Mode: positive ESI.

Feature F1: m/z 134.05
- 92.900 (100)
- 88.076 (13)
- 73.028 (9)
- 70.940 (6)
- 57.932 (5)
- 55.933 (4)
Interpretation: Reads as inorganic or metal-containing ion. Estimated probability 0.80. Retention 0.7 min.

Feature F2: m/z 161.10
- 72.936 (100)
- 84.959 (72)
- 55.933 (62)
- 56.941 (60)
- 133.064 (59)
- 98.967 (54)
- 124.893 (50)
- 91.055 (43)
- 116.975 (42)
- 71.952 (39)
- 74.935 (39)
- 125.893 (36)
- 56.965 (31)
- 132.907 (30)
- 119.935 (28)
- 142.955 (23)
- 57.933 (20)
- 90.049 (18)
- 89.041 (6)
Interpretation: Reads as inorganic or metal-containing ion. Estimated probability 0.80. Retention 0.8 min.

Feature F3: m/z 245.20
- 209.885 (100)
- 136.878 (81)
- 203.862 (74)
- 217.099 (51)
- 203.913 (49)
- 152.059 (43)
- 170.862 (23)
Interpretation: Reads as inorganic or metal-containing ion. A better scan would help confirm this. Estimated probability 0.78. Retention 0.8 min.

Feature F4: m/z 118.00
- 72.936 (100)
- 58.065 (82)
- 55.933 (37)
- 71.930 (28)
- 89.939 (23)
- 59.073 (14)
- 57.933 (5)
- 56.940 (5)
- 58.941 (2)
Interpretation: Reads as inorganic or metal-containing ion. Estimated probability 0.80. Retention 0.8 min.

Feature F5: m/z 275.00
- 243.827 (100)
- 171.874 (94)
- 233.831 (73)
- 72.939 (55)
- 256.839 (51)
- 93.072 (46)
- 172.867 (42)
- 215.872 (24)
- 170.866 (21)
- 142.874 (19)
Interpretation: Reads as inorganic or metal-containing ion. A better scan would help confirm this. Estimated probability 0.78. Retention 0.8 min.

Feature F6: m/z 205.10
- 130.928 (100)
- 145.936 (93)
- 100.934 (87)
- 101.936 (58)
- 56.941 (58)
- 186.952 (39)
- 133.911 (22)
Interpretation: Reads as inorganic or metal-containing ion. A better scan would help confirm this. Estimated probability 0.78. Retention 0.8 min.

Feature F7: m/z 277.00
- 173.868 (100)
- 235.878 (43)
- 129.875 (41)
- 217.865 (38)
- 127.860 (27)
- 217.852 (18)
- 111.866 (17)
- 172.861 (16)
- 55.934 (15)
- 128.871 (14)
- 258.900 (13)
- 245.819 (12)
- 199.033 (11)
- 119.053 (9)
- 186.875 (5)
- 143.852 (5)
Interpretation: Reads as inorganic or metal-containing ion. Estimated probability 0.80. Retention 0.8 min.

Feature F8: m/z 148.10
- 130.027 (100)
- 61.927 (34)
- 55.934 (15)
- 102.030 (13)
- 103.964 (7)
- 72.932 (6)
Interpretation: Reads as inorganic or metal-containing ion. A better scan would help confirm this. Estimated probability 0.78. Retention 0.7 min.

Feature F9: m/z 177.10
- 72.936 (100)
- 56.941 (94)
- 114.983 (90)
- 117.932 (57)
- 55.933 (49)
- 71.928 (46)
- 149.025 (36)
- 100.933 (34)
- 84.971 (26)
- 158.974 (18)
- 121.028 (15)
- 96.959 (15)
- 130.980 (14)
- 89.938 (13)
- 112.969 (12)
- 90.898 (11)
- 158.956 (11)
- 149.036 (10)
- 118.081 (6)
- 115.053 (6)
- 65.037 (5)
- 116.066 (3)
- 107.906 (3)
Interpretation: Reads as inorganic or metal-containing ion. Estimated probability 0.80. Retention 0.8 min.

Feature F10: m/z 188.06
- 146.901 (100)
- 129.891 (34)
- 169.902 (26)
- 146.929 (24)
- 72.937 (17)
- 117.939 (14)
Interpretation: Reads as inorganic or metal-containing ion. Estimated probability 0.80. Retention 0.8 min.

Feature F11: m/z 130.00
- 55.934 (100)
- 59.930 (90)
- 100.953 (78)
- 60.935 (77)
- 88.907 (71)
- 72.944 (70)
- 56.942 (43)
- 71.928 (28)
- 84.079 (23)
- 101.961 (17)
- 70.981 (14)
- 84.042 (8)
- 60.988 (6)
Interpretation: Reads as inorganic or metal-containing ion. Estimated probability 0.80. Retention 0.8 min.

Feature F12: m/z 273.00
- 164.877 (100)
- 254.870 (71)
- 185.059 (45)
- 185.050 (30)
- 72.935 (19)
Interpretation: Reads as inorganic or metal-containing ion. Estimated probability 0.80. Retention 0.8 min.

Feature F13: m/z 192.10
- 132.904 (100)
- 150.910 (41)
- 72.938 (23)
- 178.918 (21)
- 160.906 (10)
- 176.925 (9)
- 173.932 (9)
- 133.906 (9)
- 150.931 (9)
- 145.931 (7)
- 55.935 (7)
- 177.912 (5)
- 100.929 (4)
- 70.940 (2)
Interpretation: Reads as inorganic or metal-containing ion. Estimated probability 0.80. Retention 0.7 min.

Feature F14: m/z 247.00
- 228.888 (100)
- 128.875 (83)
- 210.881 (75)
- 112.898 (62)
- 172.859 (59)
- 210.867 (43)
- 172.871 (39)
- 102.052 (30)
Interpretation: Reads as inorganic or metal-containing ion. A better scan would help confirm this. Estimated probability 0.78. Retention 0.8 min.

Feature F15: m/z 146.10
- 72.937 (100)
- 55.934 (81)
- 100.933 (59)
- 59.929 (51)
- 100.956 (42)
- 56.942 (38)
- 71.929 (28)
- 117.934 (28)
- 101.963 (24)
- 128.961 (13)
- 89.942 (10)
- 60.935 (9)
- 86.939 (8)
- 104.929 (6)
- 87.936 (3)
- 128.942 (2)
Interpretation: Reads as inorganic or metal-containing ion. Estimated probability 0.80. Retention 0.8 min.

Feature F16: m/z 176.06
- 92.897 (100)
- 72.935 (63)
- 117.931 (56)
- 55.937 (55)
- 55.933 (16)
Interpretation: Reads as inorganic or metal-containing ion. A better scan would help confirm this. Estimated probability 0.78. Retention 0.8 min.

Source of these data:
Sample origin: Mus musculus
MS platform: ABI Sciex 5600 TripleTOF
Study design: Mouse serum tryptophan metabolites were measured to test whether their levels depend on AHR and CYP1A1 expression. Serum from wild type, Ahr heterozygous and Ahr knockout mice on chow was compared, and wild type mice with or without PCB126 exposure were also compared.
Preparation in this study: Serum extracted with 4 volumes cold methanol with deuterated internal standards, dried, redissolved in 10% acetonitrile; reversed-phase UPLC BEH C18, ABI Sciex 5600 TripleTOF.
Genotype: Ahr heterozygous (Ahr+/-)
Treatment: none (chow diet)
Material: serum
Data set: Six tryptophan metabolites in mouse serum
